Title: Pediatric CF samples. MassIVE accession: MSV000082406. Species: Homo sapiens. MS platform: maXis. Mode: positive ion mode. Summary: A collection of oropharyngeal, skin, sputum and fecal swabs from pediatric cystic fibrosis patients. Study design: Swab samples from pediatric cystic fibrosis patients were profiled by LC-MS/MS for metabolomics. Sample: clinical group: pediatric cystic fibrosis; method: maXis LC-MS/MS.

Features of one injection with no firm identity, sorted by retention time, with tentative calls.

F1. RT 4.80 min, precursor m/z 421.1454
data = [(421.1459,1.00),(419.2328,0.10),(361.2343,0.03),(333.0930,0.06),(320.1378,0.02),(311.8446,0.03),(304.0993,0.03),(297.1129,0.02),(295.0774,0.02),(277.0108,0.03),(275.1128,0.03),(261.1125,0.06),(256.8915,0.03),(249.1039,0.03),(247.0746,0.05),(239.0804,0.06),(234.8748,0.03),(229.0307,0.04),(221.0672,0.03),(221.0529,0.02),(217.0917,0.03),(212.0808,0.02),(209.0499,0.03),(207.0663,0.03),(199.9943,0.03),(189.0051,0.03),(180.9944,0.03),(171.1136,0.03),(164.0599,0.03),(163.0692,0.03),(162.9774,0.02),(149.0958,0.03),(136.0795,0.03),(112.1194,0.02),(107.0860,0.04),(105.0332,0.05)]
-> Best ion formula, uncertain: C19H26NaO9+. Another ion of the same compound would help confirm this.

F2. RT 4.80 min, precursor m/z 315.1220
data = [(313.2036,0.05),(304.8942,0.03),(275.1843,0.02),(267.1363,0.03),(265.0268,0.02),(242.0941,0.03),(229.0542,0.03),(228.1134,0.02),(227.0730,0.04),(223.0274,0.03),(217.0252,0.03),(215.0190,0.04),(198.0193,0.03),(197.0142,0.04),(191.1060,0.04),(181.0531,0.03),(173.1048,0.03),(159.1156,0.03),(157.0979,0.02),(156.0223,0.02),(152.0226,0.03),(151.0634,0.03),(150.0613,0.11),(149.0595,1.00,"C9H9O2+"),(140.9843,0.03),(139.0061,0.03),(135.1156,0.03),(133.1051,0.03),(133.0408,0.03),(130.9996,0.02),(123.0790,0.06),(113.0579,0.04),(106.0381,0.03),(105.0335,0.93,"C7H5O+"),(96.0399,0.03),(81.0359,0.04)]
-> Tentatively Diethylene glycol dibenzoate, O=C(OCCOCCOC(=O)c1ccccc1)c1ccccc1 (C18H18O5, [M+H]+). Class: Benzene and substituted derivatives. A better scan would help confirm this.
Ranked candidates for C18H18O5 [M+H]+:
  Diethylene glycol dibenzoate, O=C(OCCOCCOC(=O)c1ccccc1)c1ccccc1 0.68
  other 0.32

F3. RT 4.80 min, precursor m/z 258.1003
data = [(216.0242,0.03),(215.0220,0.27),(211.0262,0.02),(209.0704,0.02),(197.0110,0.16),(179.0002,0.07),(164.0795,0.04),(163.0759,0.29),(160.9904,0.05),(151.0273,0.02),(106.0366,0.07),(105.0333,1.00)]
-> Probably not a sample metabolite as such: calcium adduct ion, CaC10H20NO4+.

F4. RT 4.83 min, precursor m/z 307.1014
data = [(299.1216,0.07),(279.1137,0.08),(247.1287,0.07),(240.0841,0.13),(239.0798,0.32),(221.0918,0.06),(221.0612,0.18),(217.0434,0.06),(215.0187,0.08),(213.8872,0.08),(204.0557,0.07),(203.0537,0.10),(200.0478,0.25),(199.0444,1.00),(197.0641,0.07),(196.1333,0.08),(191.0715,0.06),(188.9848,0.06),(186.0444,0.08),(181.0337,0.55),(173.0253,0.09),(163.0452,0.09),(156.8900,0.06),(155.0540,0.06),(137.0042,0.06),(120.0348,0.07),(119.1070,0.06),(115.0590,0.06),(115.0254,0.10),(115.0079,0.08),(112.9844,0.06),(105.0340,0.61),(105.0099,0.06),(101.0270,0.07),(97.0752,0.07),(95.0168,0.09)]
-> By mass alone: 119.1070 C6H15O2+, 97.0752 C5H9N2+.

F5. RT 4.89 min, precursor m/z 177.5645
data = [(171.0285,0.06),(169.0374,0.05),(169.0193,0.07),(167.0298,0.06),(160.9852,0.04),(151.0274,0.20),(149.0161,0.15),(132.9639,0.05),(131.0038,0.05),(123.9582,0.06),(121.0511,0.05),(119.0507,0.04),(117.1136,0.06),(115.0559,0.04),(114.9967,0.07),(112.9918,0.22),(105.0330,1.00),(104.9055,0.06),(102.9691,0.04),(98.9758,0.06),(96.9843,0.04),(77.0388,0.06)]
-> Unassigned.

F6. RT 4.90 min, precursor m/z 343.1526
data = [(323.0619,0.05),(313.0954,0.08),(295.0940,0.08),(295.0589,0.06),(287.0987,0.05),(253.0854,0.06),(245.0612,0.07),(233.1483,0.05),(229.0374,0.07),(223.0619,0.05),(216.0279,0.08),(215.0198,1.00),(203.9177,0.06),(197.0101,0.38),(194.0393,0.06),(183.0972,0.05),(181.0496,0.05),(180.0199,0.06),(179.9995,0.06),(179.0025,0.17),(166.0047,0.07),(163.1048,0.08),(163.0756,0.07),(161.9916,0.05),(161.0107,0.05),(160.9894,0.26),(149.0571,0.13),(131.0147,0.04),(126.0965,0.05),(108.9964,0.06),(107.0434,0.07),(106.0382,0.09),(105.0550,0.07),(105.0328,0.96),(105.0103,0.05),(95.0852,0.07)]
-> Ion C20H23O5+, likely [M+H]+ of C20H22O5; structure open. Much of the strong signal is not assigned to this ion.

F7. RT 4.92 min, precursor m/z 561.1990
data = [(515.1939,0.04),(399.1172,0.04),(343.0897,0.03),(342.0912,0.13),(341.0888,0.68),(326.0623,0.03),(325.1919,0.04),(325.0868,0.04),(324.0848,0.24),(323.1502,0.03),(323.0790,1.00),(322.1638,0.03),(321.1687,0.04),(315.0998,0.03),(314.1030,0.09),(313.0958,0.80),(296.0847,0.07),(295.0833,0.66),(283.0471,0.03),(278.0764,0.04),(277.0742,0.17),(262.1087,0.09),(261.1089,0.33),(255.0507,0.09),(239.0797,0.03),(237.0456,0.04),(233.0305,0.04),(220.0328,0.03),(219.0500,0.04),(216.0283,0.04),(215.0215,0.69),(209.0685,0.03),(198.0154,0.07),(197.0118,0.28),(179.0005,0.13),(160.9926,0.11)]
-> Tentative formulas, best first: C26H33N4O8S+ 0.10.

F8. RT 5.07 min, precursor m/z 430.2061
data = [(393.0450,0.08),(386.9995,0.07),(374.8982,0.06),(353.2186,0.08),(349.2292,0.08),(344.2339,0.05),(339.0439,0.06),(331.0909,0.05),(319.1724,0.05),(312.1542,0.05),(311.2496,0.05),(292.9119,0.06),(265.0966,0.08),(261.1050,0.10),(257.1031,0.05),(247.0697,0.06),(246.1227,0.06),(239.0719,0.05),(235.1345,0.25,"C17H17N+•"),(231.1144,0.07),(229.0418,0.05),(223.0641,0.07),(215.0318,0.08),(182.0559,0.07),(180.0072,0.05),(160.9924,0.07,"CH5O9+"),(159.0692,0.06),(150.0650,0.07),(149.0594,1.00,"C9H9O2+"),(147.0758,0.05),(142.0696,0.08),(133.1015,0.07,"C10H13+"),(113.0596,0.14,"C6H9O2+"),(105.0346,0.20),(91.0534,0.07,"C7H7+"),(79.0528,0.05)]
-> Best ion formula, uncertain: C20H32NO9+. Another ion of the same compound would help confirm this.

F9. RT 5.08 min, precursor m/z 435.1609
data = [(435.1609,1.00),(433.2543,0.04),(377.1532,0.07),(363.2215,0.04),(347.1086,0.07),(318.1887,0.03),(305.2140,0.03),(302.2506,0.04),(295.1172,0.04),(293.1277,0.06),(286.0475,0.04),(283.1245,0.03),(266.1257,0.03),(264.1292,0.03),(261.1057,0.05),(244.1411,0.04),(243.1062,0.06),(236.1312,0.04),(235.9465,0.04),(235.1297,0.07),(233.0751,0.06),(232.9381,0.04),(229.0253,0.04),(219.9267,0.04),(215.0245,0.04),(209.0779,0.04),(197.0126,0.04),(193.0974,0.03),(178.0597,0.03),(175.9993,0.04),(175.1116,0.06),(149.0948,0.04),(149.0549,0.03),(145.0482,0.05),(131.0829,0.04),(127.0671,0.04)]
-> Best ion formula, uncertain: C20H28NaO9+. A better scan would help confirm this.

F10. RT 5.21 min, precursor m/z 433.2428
data = [(431.2066,0.05),(397.2243,0.06),(320.3878,0.07),(293.0410,0.05),(290.8830,0.05),(290.1797,0.05),(279.1577,0.06),(269.0895,0.09),(267.0314,0.06),(259.1384,0.07),(253.0385,0.06),(251.0757,0.08,"C9H15O8+"),(246.1384,0.10),(245.1351,0.25),(228.1304,0.17),(227.1271,1.00,"C12H19O4+"),(203.0773,0.05),(199.0474,0.05),(197.1128,0.06),(197.0267,0.05),(189.1101,0.28),(183.1345,0.07),(171.1008,0.07,"C9H15O3+"),(158.1300,0.06),(157.0855,0.05,"C8H13O3+"),(153.0961,0.09),(143.1037,0.06),(135.0787,0.16),(127.0443,0.08),(125.0938,0.55),(109.1001,0.12,"C8H13+"),(109.0680,0.06),(107.0859,0.23,"C8H11+"),(101.0930,0.06),(97.1018,0.27,"C7H13+"),(79.0565,0.10)]
-> Best ion formula, uncertain: C21H37O9+.

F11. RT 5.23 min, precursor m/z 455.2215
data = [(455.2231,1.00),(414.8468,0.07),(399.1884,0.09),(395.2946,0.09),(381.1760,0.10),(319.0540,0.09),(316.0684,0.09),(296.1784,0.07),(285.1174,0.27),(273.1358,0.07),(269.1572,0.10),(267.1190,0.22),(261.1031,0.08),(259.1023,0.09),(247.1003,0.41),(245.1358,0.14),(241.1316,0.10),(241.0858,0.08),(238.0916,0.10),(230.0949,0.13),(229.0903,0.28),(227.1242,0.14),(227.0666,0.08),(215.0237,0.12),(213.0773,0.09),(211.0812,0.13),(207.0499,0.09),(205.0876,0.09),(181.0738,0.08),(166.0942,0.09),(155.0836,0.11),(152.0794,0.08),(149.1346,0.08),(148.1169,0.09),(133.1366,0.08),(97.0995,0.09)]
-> Best ion formula, uncertain: C21H36NaO9+. Another ion of the same compound would help confirm this.

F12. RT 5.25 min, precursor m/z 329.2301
data = [(319.0992,0.07),(294.2079,0.10),(293.2099,0.19,"C18H29O3+ (2 H2O lost)"),(275.1928,0.07),(270.0766,0.07),(265.1039,0.06),(245.0596,0.09),(242.0961,0.06),(235.1127,0.09),(233.0508,0.06),(229.0416,0.07),(227.0673,0.08),(215.0034,0.06),(207.0495,0.07),(201.0778,0.07),(200.0445,0.07),(197.0115,0.07),(193.1149,0.07),(189.0389,0.12),(173.1120,0.08),(165.0204,0.10),(161.0950,0.05,"C11H13O+"),(149.0942,0.14),(149.0583,1.00,"C9H9O2+"),(144.0931,0.05),(139.1110,0.06,"C9H15O+"),(128.1368,0.06),(127.1103,0.06),(125.0958,0.07,"C8H13O+"),(121.1094,0.08),(119.0812,0.05),(117.9868,0.06),(105.0343,0.49),(97.1003,0.07,"C7H13+"),(87.0451,0.08),(83.0495,0.12,"C5H7O+")]
-> Best ion formula, uncertain: C18H33O5+. A better scan would help confirm this.

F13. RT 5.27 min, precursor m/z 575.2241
data = [(532.7251,0.02),(366.1428,0.09),(365.1329,0.45),(338.1080,0.25),(337.1969,0.03),(337.1021,1.00,"C18H18NaO5+"),(335.2159,0.03),(335.1756,0.03),(275.1947,0.02),(263.1605,0.02),(262.1098,0.09),(261.1090,0.69,"C13H18NaO4+"),(260.1347,0.02),(253.2014,0.02),(247.0766,0.02),(243.1042,0.03),(233.0757,0.05),(194.0808,0.02),(155.0291,0.02),(149.0583,0.03),(105.0338,0.03)]
-> Ion C31H36NaO9+, likely [M+Na]+ of C31H36O9; structure open.

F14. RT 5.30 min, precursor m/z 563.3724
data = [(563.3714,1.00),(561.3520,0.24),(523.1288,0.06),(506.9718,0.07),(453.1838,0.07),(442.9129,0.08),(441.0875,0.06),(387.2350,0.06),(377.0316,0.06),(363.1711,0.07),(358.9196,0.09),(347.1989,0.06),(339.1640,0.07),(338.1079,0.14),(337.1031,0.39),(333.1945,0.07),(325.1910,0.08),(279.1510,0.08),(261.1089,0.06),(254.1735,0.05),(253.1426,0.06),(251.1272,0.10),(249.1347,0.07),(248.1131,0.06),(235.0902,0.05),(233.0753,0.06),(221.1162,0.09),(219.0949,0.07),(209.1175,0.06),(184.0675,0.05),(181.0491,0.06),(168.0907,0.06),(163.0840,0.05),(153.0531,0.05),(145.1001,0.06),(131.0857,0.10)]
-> By mass alone: 145.1001 C11H13+, 131.0857 C10H11+.

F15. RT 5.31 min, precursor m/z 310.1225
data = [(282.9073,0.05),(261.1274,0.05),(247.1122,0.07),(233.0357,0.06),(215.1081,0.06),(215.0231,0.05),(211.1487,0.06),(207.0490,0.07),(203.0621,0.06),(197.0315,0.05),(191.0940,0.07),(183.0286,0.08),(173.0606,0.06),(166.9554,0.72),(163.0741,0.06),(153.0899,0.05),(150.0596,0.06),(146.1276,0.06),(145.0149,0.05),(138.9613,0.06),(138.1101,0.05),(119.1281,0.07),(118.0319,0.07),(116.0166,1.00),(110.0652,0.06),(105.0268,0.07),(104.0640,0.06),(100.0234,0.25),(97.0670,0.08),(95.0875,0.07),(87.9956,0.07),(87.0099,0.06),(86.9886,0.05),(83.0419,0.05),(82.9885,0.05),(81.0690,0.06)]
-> By mass alone: 146.1276 C6H16N3O+, 119.1281 C4H15N4+, 81.0690 C6H9+.

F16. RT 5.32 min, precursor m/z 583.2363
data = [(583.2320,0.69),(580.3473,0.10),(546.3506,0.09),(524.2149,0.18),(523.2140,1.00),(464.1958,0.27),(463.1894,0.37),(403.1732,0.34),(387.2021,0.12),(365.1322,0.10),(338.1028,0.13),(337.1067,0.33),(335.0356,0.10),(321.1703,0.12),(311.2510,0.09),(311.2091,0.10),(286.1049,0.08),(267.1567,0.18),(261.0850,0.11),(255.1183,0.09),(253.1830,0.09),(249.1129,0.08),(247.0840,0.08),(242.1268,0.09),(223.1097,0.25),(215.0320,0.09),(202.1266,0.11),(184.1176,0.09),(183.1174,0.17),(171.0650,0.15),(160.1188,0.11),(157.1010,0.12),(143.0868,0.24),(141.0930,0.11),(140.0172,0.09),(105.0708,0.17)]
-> Best ion formula, uncertain: C26H40NaO13+. A better scan would help confirm this.
